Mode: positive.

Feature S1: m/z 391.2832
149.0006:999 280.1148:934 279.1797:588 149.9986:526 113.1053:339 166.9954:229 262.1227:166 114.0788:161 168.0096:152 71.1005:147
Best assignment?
Ion formula C24H39O4+; adduct and structure open. A better scan would help confirm this. Much of the strong signal is not assigned to this ion. tR 25.8 min.

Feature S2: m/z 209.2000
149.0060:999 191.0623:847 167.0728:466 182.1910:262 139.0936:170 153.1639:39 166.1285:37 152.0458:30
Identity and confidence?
Best ion formula, uncertain: C13H25N2+. A better scan would help confirm this. Much of the strong signal is not assigned to this ion. tR 27.3 min.

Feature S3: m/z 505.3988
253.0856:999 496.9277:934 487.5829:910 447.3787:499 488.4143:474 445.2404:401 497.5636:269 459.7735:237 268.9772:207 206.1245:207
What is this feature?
Best ion formula, uncertain: C30H53N2O4+. tR 25.8 min.

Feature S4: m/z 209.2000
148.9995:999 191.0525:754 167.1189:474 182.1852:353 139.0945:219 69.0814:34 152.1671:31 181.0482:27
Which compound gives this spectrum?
Best ion formula, uncertain: C13H25N2+. A better scan would help confirm this. Much of the strong signal is not assigned to this ion. tR 25.8 min.

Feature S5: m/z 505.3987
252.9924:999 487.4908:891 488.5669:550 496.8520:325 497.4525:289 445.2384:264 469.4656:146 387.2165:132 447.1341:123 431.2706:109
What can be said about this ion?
Best ion formula, uncertain: C30H53N2O4+. A better scan would help confirm this. Much of the strong signal is not assigned to this ion. tR 26.5 min.

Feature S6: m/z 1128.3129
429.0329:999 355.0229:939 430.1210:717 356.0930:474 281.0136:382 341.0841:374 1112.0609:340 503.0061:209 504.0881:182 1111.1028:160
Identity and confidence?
Likely siloxane background ion. A better scan would help confirm this. (p = 0.93). tR 25.4 min.

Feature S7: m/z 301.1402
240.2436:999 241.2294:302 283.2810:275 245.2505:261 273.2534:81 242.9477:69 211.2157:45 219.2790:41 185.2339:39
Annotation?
Best ion formula, uncertain: C16H22NaO4+. Another ion of the same compound would help confirm this. tR 26.9 min.

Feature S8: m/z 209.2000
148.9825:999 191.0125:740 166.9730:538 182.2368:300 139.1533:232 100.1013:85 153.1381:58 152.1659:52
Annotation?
Best ion formula, uncertain: C13H25N2+. A better scan would help confirm this. Much of the strong signal is not assigned to this ion. tR 26.9 min.

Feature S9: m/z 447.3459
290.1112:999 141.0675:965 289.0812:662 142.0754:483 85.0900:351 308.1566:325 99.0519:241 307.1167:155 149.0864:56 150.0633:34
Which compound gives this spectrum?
Best ion formula, uncertain: C28H47O4+. A better scan would help confirm this. Much of the strong signal is not assigned to this ion. tR 26.0 min.

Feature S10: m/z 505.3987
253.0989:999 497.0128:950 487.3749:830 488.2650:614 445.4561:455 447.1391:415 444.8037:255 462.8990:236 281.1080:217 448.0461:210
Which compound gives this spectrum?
Best ion formula, uncertain: C30H53N2O4+. A better scan would help confirm this. Much of the strong signal is not assigned to this ion. tR 25.5 min.

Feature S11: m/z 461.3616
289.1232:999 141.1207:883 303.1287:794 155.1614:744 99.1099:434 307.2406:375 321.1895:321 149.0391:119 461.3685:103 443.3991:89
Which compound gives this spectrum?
Best ion formula, uncertain: C29H49O4+. A better scan would help confirm this. Much of the strong signal is not assigned to this ion. tR 26.0 min.

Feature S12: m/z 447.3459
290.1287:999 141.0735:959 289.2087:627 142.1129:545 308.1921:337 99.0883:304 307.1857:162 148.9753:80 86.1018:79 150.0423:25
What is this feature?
Best ion formula, uncertain: C28H47O4+. A better scan would help confirm this. Much of the strong signal is not assigned to this ion. tR 25.9 min.

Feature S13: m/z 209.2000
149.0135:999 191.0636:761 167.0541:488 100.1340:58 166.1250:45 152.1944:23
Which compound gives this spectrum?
Best ion formula, uncertain: C13H25N2+. A better scan would help confirm this. Much of the strong signal is not assigned to this ion. tR 26.1 min.

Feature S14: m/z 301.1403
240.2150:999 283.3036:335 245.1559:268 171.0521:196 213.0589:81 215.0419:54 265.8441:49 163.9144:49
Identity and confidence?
Ion formula C16H22NaO4+; adduct and structure open. Another ion of the same compound would help confirm this. tR 25.9 min.

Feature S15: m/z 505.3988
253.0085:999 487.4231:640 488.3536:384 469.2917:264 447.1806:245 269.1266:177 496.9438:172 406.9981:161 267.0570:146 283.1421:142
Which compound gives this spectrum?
Best ion formula, uncertain: C30H53N2O4+. A better scan would help confirm this. Much of the strong signal is not assigned to this ion. tR 27.0 min.

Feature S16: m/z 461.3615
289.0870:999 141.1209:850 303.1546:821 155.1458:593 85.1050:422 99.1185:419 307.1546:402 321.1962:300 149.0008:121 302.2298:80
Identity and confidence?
Best ion formula, uncertain: C29H49O4+. Another ion of the same compound would help confirm this. Much of the strong signal is not assigned to this ion. tR 26.6 min.

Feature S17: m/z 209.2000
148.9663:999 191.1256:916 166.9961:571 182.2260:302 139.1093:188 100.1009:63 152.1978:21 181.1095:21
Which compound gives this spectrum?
Best ion formula, uncertain: C13H25N2+. A better scan would help confirm this. Much of the strong signal is not assigned to this ion. tR 26.5 min.

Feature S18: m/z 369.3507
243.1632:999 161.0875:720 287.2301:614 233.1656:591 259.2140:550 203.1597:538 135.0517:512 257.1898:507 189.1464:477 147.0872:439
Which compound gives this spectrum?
Ion formula C27H45+; adduct and structure open. A better scan would help confirm this. Much of the strong signal is not assigned to this ion. tR 26.7 min.

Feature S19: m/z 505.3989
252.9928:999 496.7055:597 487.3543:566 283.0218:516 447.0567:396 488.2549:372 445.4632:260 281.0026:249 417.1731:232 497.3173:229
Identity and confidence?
Best ion formula, uncertain: C30H53N2O4+. A better scan would help confirm this. Much of the strong signal is not assigned to this ion. tR 26.3 min.

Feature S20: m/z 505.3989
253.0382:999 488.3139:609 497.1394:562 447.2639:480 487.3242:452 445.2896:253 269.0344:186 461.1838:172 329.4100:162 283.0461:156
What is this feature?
Likely siloxane background ion. A better scan would help confirm this. (p = 0.93). tR 26.2 min.

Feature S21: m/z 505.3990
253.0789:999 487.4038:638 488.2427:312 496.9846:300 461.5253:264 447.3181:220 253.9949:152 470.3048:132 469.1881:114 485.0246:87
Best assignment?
Best ion formula, uncertain: C30H53N2O4+. A better scan would help confirm this. Much of the strong signal is not assigned to this ion. tR 26.8 min.

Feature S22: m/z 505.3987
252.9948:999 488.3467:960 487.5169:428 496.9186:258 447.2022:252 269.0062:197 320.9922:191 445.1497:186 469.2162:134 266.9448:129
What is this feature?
Best ion formula, uncertain: C30H53N2O4+. A better scan would help confirm this. tR 27.3 min.

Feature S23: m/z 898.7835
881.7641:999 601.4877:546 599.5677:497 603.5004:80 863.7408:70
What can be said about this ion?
Best ion formula, uncertain: C57H104NO6+. tR 27.2 min.

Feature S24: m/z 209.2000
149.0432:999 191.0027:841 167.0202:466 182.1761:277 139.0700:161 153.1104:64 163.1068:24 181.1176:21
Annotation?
Best ion formula, uncertain: C13H25N2+. A better scan would help confirm this. Much of the strong signal is not assigned to this ion. tR 26.7 min.

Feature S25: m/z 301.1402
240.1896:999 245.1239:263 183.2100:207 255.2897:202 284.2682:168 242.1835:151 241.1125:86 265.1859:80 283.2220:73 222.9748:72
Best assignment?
Best ion formula, uncertain: C16H22NaO4+. A better scan would help confirm this. tR 26.4 min.

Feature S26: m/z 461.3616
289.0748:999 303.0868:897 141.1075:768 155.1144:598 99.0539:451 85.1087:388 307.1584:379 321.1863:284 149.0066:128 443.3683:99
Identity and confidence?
Ion formula C29H49O4+; adduct and structure open. A better scan would help confirm this. Much of the strong signal is not assigned to this ion. tR 25.6 min.

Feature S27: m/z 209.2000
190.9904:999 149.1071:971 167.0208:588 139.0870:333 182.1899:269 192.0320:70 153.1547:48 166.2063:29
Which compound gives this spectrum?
Best ion formula, uncertain: C13H25N2+. A better scan would help confirm this. Much of the strong signal is not assigned to this ion. tR 25.9 min.

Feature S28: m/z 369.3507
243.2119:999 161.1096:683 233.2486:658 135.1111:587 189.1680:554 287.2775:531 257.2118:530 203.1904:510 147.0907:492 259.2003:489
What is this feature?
Best ion formula, uncertain: C27H45+. Much of the strong signal is not assigned to this ion. tR 26.9 min.

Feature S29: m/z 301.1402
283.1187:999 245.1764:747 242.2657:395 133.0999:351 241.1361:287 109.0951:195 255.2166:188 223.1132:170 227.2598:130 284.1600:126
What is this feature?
Ion formula C16H22NaO4+; adduct and structure open. Another ion of the same compound would help confirm this. tR 26.7 min.

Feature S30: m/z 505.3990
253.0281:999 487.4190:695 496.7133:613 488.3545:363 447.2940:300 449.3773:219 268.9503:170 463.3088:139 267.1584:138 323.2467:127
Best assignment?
Best ion formula, uncertain: C30H53N2O4+. tR 26.0 min.

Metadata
MS platform: LTQ Velos ETD
Preparation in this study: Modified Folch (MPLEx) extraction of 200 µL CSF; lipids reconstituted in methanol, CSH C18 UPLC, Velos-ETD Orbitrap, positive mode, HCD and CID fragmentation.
Method: lipidomics LC-MS/MS positive mode
Run type: pooled QC
Dataset: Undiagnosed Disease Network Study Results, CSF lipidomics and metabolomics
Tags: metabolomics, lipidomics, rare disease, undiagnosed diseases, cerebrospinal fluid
